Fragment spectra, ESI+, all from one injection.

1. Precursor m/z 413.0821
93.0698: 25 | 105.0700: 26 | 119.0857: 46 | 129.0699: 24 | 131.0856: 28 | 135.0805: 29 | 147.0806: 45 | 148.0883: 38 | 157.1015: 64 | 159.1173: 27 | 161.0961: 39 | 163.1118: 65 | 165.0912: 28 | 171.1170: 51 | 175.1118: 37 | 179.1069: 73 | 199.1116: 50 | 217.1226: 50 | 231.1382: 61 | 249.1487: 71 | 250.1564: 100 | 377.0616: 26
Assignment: Neutral losses: 2 H2O to 377.0616. By mass alone: 171.1170 C13H15+, 165.0912 C10H13O2+, 163.1118 C11H15O+, 159.1173 C12H15+, 157.1015 C12H13+, 135.0805 C9H11O+, 131.0856 C10H11+, 129.0699 C10H9+, 119.0857 C9H11+, 105.0700 C8H9+, 93.0698 C7H9+. Ranked ion formulas (unconfirmed): C19H22ClO6S+, score 0.10; C16H22BrN4O4+, score 0.09. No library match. tR 8.5 min.

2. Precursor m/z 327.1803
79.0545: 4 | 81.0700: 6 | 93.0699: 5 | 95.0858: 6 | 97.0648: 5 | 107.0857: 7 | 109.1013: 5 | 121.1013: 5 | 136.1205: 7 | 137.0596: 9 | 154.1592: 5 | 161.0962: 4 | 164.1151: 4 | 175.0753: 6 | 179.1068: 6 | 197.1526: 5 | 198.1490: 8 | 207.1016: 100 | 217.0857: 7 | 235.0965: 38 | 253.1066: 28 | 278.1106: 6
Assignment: Ion C17H27O6+, likely [M+H]+ of C17H26O6; structure open. tR 8.7 min.
Fragment ions: 253.1066 C13H17O5+ loss of C4H10O; 207.1016 C12H15O3+; 179.1068 C11H15O2+; 175.0753 C11H11O2+; 161.0962 C11H13O+; 137.0596 C8H9O2+; 121.1013 C9H13+; 109.1013 C8H13+; 107.0857 C8H11+; 97.0648 C6H9O+; 95.0858 C7H11+; 93.0699 C7H9+; 81.0700 C6H9+; 79.0545 C6H7+

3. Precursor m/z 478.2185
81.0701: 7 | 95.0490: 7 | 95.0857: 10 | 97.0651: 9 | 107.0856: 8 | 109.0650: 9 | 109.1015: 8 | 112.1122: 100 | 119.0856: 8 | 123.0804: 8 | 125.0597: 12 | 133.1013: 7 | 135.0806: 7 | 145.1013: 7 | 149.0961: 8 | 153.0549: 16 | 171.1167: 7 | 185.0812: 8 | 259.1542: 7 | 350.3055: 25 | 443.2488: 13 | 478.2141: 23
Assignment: By mass alone: 171.1167 C13H15+, 153.0549 C8H9O3+, 149.0961 C10H13O+, 145.1013 C11H13+, 135.0806 C9H11O+, 133.1013 C10H13+, 125.0597 C7H9O2+, 123.0804 C8H11O+, 119.0856 C9H11+, 112.1122 C7H14N+, 109.1015 C8H13+, 109.0650 C7H9O+, 107.0856 C8H11+, 97.0651 C6H9O+, 95.0857 C7H11+, 95.0490 C6H7O+, 81.0701 C6H9+. Ranked ion formulas (unconfirmed): C23H32N3O8+, score 0.36. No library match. tR 8.8 min.

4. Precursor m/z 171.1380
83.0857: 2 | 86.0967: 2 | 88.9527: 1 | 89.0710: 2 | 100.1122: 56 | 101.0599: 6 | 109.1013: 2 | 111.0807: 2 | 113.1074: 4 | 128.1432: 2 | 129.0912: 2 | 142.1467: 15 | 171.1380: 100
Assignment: Ion C10H19O2+, likely [M+H]+ of C10H18O2; structure open. tR 8.5 min.

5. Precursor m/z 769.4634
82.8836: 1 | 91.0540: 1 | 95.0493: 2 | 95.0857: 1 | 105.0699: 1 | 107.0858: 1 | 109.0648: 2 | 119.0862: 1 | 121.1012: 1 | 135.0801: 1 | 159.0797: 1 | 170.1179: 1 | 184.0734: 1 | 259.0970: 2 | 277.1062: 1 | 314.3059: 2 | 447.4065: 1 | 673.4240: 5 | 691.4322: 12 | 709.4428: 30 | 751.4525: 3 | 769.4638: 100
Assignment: Neutral losses: H2O to 751.4525, C2H4O2 to 709.4428. By mass alone: 109.0648 C7H9O+, 95.0493 C6H7O+. No confident formula. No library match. tR 8.4 min.

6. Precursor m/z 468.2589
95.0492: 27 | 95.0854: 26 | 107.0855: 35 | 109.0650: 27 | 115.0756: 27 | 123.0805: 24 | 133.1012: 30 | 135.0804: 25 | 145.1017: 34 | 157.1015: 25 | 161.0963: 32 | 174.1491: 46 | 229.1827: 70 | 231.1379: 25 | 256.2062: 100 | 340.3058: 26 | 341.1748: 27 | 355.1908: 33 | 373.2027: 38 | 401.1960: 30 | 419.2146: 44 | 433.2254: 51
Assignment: Tentative composition C24H38NO8+. tR 8.5 min.
Fragment ions: 401.1960 C23H29O6+ loss of CH9NO2; 355.1908 C22H27O4+; 341.1748 C21H25O4+; 256.2062 C18H26N+; 231.1379 C15H19O2+; 229.1827 C16H23N+•; 174.1491 C9H20NO2+; 161.0963 C11H13O+; 157.1015 C12H13+; 145.1017 C11H13+; 135.0804 C9H11O+; 133.1012 C10H13+; 123.0805 C8H11O+; 115.0756 C6H11O2+; 109.0650 C7H9O+; 107.0855 C8H11+; 95.0854 C7H11+; 95.0492 C6H7O+

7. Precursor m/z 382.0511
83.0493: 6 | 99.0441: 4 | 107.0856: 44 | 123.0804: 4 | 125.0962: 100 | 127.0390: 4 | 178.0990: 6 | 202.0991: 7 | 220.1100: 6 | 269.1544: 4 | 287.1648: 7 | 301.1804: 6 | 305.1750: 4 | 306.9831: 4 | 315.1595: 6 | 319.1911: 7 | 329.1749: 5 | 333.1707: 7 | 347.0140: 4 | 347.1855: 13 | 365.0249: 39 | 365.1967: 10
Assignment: Neutral losses: NH3 to 365.0249. By mass alone: 125.0962 C8H13O+, 107.0856 C8H11+, 83.0493 C5H7O+. Ranked ion formulas (unconfirmed): C17H17ClNO5S+, score 0.42. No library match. tR 8.3 min.

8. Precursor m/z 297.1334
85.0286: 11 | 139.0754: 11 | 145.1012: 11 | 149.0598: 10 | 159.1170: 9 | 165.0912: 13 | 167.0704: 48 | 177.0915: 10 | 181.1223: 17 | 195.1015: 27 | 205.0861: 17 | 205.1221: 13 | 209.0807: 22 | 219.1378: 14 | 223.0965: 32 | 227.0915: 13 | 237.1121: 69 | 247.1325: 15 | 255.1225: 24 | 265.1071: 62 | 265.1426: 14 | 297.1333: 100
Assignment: Ion C15H21O6+, likely [M+H]+ of C15H20O6; structure open. tR 8.5 min.
Fragment ions: 297.1333 precursor; 265.1071 C14H17O5+ loss of CH4O; 255.1225 C13H19O5+ loss of C2H2O; 237.1121 C13H17O4+ loss of C2H4O2; 227.0915 C11H15O5+ loss of C4H6O; 223.0965 C12H15O4+ loss of C3H6O2; 219.1378 C14H19O2+ loss of CH2O4; 209.0807 C11H13O4+ loss of C4H8O2; 205.1221 C13H17O2+ loss of C2H4O4; 205.0861 C12H13O3+ loss of C3H8O3; 195.1015 C11H15O3+; 181.1223 C11H17O2+; 177.0915 C11H13O2+; 167.0704 C9H11O3+; 165.0912 C10H13O2+; 159.1170 C12H15+; 149.0598 C9H9O2+; 145.1012 C11H13+; 139.0754 C8H11O2+; 85.0286 C4H5O2+
Candidates for C15H20O6 [M+H]+, with the chance of each: COC(=O)C1=C(O)C(C(=O)OC)C2CC(=O)CC1C2(C)C (4%); COC(=O)C1(C)CC2C(C(C)=O)=CC1C(=O)C2(OC)OC (4%); COC(=O)C1C2C(=O)CC(C)(C(=O)C2(C)C)C1C(=O)OC (3%); not listed (89%)

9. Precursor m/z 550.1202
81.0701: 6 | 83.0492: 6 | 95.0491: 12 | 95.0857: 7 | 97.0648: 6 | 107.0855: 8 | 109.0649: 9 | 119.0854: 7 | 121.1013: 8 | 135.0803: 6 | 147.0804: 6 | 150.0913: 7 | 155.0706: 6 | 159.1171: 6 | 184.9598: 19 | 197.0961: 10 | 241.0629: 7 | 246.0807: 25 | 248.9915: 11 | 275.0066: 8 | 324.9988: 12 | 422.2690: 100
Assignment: By mass alone: 159.1171 C12H15+, 155.0706 C8H11O3+, 150.0913 C9H12NO+, 135.0803 C9H11O+, 121.1013 C9H13+, 119.0854 C9H11+, 109.0649 C7H9O+, 107.0855 C8H11+, 97.0648 C6H9O+, 95.0857 C7H11+, 95.0491 C6H7O+, 83.0492 C5H7O+, 81.0701 C6H9+. No confident formula. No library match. tR 8.6 min.

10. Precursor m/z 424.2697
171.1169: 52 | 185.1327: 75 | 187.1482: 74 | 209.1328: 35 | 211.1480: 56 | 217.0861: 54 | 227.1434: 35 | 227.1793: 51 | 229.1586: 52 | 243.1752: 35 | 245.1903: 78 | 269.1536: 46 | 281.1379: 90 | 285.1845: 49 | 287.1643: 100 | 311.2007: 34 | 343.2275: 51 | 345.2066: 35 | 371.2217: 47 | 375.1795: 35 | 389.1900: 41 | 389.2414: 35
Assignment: By mass alone: 171.1169 C13H15+. Ranked ion formulas (unconfirmed): C23H38NO6+, score 0.44. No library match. tR 8.7 min.

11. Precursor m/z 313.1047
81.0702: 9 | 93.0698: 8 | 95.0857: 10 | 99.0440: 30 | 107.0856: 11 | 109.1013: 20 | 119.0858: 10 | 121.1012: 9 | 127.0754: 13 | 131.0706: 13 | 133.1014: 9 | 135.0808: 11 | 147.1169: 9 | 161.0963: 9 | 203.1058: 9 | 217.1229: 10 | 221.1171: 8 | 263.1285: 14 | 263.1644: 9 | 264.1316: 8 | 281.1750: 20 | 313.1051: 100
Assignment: Tentative composition C16H18NaO5+. Another ion of the same compound would help confirm this. tR 8.8 min.
Fragment ions: 313.1051 precursor; 221.1171 C13H17O3+ loss of C3HNaO2; 217.1229 C14H17O2+ loss of C2HNaO3; 203.1058 C13H15O2+; 161.0963 C11H13O+; 147.1169 C11H15+; 135.0808 C9H11O+; 133.1014 C10H13+; 131.0706 C6H11O3+; 127.0754 C7H11O2+; 121.1012 C9H13+; 119.0858 C9H11+; 109.1013 C8H13+; 107.0856 C8H11+; 99.0440 C5H7O2+; 95.0857 C7H11+; 93.0698 C7H9+; 81.0702 C6H9+

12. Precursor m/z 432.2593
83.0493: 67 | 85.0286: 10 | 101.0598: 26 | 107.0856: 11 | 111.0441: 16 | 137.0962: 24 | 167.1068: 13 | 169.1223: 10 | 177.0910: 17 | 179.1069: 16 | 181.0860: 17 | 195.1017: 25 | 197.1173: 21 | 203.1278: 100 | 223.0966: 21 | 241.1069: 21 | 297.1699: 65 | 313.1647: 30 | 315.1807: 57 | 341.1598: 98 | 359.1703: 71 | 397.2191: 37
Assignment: Ion C21H38NO8+, likely [M+NH4]+ of C21H34O8; structure open. tR 8.6 min.
Fragment ions: 359.1703 C17H27O8+ loss of C4H11N; 315.1807 C16H27O6+; 313.1647 C16H25O6+; 297.1699 C16H25O5+; 241.1069 C12H17O5+; 223.0966 C12H15O4+; 203.1278 C10H19O4+; 197.1173 C11H17O3+; 195.1017 C11H15O3+; 181.0860 C10H13O3+; 179.1069 C11H15O2+; 177.0910 C11H13O2+; 169.1223 C10H17O2+; 167.1068 C10H15O2+; 137.0962 C9H13O+; 111.0441 C6H7O2+; 107.0856 C8H11+; 101.0598 C5H9O2+; 85.0286 C4H5O2+; 83.0493 C5H7O+

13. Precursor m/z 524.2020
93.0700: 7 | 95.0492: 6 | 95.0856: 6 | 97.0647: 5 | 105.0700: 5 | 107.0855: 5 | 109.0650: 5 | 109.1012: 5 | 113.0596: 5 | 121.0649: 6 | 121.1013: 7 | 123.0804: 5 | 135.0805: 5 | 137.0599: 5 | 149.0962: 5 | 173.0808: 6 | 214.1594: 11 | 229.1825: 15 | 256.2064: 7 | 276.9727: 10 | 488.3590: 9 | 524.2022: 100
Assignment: By mass alone: 173.0808 C8H13O4+, 149.0962 C10H13O+, 137.0599 C8H9O2+, 135.0805 C9H11O+, 123.0804 C8H11O+, 121.1013 C9H13+, 121.0649 C8H9O+, 113.0596 C6H9O2+, 109.1012 C8H13+, 109.0650 C7H9O+, 107.0855 C8H11+, 105.0700 C8H9+, 97.0647 C6H9O+, 95.0856 C7H11+, 95.0492 C6H7O+, 93.0700 C7H9+. No confident formula. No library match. tR 8.7 min.

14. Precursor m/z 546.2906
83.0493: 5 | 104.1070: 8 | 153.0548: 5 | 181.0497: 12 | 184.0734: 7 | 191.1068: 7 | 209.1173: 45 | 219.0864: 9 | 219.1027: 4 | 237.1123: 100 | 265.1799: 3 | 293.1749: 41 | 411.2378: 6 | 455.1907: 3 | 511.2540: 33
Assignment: Tentative composition C26H44NO11+. tR 8.6 min.
Fragment ions: 511.2540 C26H39O10+ loss of H2O + NH3; 411.2378 C22H35O7+; 293.1749 C17H25O4+; 237.1123 C13H17O4+; 219.0864 C9H15O6+; 209.1173 C12H17O3+; 191.1068 C12H15O2+; 181.0497 C9H9O4+; 153.0548 C8H9O3+; 83.0493 C5H7O+

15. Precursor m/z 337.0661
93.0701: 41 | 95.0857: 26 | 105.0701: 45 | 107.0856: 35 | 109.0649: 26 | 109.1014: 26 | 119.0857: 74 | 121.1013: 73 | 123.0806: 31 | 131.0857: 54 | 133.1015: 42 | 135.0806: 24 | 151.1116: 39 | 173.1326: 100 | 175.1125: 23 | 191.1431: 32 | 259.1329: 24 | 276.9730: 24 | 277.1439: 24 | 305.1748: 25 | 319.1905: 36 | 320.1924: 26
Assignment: By mass alone: 135.0806 C9H11O+, 133.1015 C10H13+, 131.0857 C10H11+, 123.0806 C8H11O+, 121.1013 C9H13+, 119.0857 C9H11+, 109.1014 C8H13+, 109.0649 C7H9O+, 107.0856 C8H11+, 105.0701 C8H9+, 95.0857 C7H11+, 93.0701 C7H9+. No confident formula. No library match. tR 8.7 min.

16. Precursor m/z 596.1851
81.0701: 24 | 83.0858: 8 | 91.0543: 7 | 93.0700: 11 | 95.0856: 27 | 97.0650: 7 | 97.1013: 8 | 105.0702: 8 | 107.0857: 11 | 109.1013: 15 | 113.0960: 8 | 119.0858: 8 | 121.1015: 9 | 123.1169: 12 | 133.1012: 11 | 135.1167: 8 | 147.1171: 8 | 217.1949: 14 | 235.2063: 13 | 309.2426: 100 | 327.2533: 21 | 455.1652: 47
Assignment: Neutral losses: C2H8NO4P to 455.1652. By mass alone: 147.1171 C11H15+, 135.1167 C10H15+, 133.1012 C10H13+, 123.1169 C9H15+, 121.1015 C9H13+, 119.0858 C9H11+, 113.0960 C7H13O+, 109.1013 C8H13+, 107.0857 C8H11+, 105.0702 C8H9+, 97.1013 C7H13+, 97.0650 C6H9O+, 95.0856 C7H11+, 93.0700 C7H9+, 91.0543 C7H7+, 83.0858 C6H11+, 81.0701 C6H9+. No confident formula. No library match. tR 8.7 min.

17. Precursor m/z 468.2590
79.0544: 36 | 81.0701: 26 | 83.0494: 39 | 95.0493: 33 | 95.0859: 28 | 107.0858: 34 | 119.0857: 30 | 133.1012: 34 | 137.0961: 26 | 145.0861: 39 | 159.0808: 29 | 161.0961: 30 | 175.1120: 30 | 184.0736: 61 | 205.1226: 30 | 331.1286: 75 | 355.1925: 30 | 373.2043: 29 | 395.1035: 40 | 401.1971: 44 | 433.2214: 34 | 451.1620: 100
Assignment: Neutral losses: H2O + NH3 to 433.2214. By mass alone: 145.0861 C7H13O3+, 137.0961 C9H13O+, 133.1012 C10H13+, 119.0857 C9H11+, 107.0858 C8H11+, 95.0859 C7H11+, 95.0493 C6H7O+, 83.0494 C5H7O+, 81.0701 C6H9+, 79.0544 C6H7+. No confident formula. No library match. tR 8.8 min.

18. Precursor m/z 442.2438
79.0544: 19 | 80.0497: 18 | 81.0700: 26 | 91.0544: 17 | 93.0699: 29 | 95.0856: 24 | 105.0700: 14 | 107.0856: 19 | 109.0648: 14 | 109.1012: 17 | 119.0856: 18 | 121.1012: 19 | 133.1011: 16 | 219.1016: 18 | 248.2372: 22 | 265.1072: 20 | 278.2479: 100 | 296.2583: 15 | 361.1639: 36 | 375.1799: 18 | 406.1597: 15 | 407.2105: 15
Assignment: Tentative composition C22H36NO8+. tR 8.5 min.
Fragment ions: 375.1799 C21H27O6+ loss of CH9NO2; 361.1639 C20H25O6+ loss of C2H11NO2; 296.2583 C18H34NO2+; 278.2479 C18H32NO+; 265.1072 C14H17O5+; 248.2372 C17H30N+; 219.1016 C13H15O3+; 133.1011 C10H13+; 121.1012 C9H13+; 119.0856 C9H11+; 109.1012 C8H13+; 109.0648 C7H9O+; 107.0856 C8H11+; 105.0700 C8H9+; 95.0856 C7H11+; 93.0699 C7H9+; 91.0544 C7H7+; 81.0700 C6H9+; 79.0544 C6H7+

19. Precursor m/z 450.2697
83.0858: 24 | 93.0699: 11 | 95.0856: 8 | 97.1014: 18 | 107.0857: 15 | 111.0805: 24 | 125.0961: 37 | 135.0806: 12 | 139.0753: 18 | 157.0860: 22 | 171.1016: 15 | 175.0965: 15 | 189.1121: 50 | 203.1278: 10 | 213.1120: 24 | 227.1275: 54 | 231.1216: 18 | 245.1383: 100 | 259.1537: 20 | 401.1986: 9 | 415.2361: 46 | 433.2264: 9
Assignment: Tentative composition C21H40NO9+. tR 8.5 min.
Fragment ions: 259.1537 C13H23O5+; 245.1383 C12H21O5+; 227.1275 C12H19O4+; 213.1120 C11H17O4+; 203.1278 C10H19O4+; 189.1121 C9H17O4+; 175.0965 C8H15O4+; 171.1016 C9H15O3+; 157.0860 C8H13O3+; 139.0753 C8H11O2+; 135.0806 C9H11O+; 125.0961 C8H13O+; 111.0805 C7H11O+; 107.0857 C8H11+; 97.1014 C7H13+; 95.0856 C7H11+; 93.0699 C7H9+; 83.0858 C6H11+

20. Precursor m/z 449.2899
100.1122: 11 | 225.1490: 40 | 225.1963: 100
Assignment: Tentative composition C26H41O6+. Another ion of the same compound would help confirm this. Much of the strong signal is not assigned to this ion. tR 8.4 min.

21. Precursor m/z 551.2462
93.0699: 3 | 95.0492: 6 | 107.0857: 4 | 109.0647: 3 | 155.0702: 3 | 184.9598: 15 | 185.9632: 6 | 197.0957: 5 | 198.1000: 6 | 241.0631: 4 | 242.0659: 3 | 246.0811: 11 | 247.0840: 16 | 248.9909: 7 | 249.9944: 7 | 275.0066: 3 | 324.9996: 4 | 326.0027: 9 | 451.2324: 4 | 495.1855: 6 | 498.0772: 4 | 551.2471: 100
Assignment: Composition C26H40NaO11+; not identified further. Another ion of the same compound would help confirm this. tR 8.6 min.

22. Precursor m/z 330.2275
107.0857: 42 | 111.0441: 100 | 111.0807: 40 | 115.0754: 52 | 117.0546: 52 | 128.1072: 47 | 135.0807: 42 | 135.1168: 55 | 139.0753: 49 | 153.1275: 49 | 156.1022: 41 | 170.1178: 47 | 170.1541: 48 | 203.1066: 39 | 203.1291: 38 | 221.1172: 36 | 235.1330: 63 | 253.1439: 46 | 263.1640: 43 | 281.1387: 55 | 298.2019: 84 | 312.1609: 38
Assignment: Tentative composition C17H32NO5+. tR 8.6 min.
Fragment ions: 298.2019 C16H28NO4+ loss of CH4O; 263.1640 C16H23O3+ loss of CH9NO2; 253.1439 C14H21O4+ loss of C3H11NO; 235.1330 C14H19O3+ loss of C3H13NO2; 170.1541 C10H20NO+; 170.1178 C9H16NO2+; 156.1022 C8H14NO2+; 153.1275 C10H17O+; 139.0753 C8H11O2+; 135.1168 C10H15+; 135.0807 C9H11O+; 117.0546 C5H9O3+; 115.0754 C6H11O2+; 111.0807 C7H11O+; 111.0441 C6H7O2+; 107.0857 C8H11+

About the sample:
Source given for the study: Ocean Environmental Samples
Instrument: Q Exactive
Study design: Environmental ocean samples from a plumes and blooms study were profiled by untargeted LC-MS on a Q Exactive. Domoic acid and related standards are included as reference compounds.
Run details: method: Q Exactive LC-MS
Title: 220420 PlumesBlooms EnvMetabOrbi
